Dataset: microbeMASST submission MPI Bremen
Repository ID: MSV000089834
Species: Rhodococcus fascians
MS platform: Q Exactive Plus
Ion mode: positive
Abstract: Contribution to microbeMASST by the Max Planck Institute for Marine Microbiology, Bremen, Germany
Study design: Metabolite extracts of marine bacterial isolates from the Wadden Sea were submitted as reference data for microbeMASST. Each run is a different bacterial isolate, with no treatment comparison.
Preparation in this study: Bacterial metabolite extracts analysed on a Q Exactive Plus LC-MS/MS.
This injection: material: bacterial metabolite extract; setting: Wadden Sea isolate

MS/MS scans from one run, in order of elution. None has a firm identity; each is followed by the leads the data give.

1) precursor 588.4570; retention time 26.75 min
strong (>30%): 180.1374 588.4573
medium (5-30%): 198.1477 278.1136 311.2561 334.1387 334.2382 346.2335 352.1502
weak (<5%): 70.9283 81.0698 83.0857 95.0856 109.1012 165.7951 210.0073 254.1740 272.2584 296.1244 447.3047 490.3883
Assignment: Likely formula C34H63NO5 ([M+Na]+, ion C34H63NNaO5+). Class: Carboxylic acids and derivatives. This ion alone may not settle the call. (p = 0.87).
Fragment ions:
- 83.0857: C6H11+
- 95.0856: C7H11+
- 180.1374: C11H18NO+
- 198.1477: C11H20NO2+
- 311.2561: C17H36NaO3+
- 334.2382: C20H32NO3+
- 346.2335: C19H33NNaO3+
- 490.3883: C30H52NO4+ (C4H11NaO lost)
- 588.4573: C34H63NNaO5+ (precursor)

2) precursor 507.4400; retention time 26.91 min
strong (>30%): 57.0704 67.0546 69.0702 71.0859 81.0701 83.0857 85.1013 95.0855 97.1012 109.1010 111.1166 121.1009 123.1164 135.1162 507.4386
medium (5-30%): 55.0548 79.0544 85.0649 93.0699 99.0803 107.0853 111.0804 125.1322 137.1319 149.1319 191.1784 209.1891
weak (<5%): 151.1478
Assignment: Tentative composition C32H59O4+. May be an in-source fragment. (p = 0.76).
Fragment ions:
- 55.0548: C4H7+
- 57.0704: C4H9+
- 67.0546: C5H7+
- 69.0702: C5H9+
- 71.0859: C5H11+
- 79.0544: C6H7+
- 81.0701: C6H9+
- 83.0857: C6H11+
- 85.0649: C5H9O+
- 85.1013: C6H13+
- 93.0699: C7H9+
- 95.0855: C7H11+
- 97.1012: C7H13+
- 99.0803: C6H11O+
- 107.0853: C8H11+
- 109.1010: C8H13+
- 111.0804: C7H11O+
- 111.1166: C8H15+
- 121.1009: C9H13+
- 125.1322: C9H17+
- 135.1162: C10H15+
- 137.1319: C10H17+
- 149.1319: C11H17+
- 151.1478: C11H19+
- 191.1784: C14H23+
- 209.1891: C14H25O+
- 507.4386: C32H59O4+ (precursor)

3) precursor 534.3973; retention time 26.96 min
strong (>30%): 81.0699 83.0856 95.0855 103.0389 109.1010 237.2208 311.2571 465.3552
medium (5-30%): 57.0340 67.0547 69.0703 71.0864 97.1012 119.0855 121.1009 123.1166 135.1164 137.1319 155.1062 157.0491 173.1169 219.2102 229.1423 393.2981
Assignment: Tentative composition C28H56NO8+.
Fragment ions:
- 57.0340: C3H5O+
- 67.0547: C5H7+
- 69.0703: C5H9+
- 71.0864: C5H11+
- 81.0699: C6H9+
- 83.0856: C6H11+
- 95.0855: C7H11+
- 97.1012: C7H13+
- 103.0389: C4H7O3+
- 109.1010: C8H13+
- 119.0855: C9H11+
- 121.1009: C9H13+
- 135.1164: C10H15+
- 137.1319: C10H17+
- 155.1062: C9H15O2+
- 157.0491: C7H9O4+
- 173.1169: C9H17O3+
- 219.2102: C16H27+
- 229.1423: C12H21O4+
- 237.2208: C16H29O+
- 311.2571: C19H35O3+
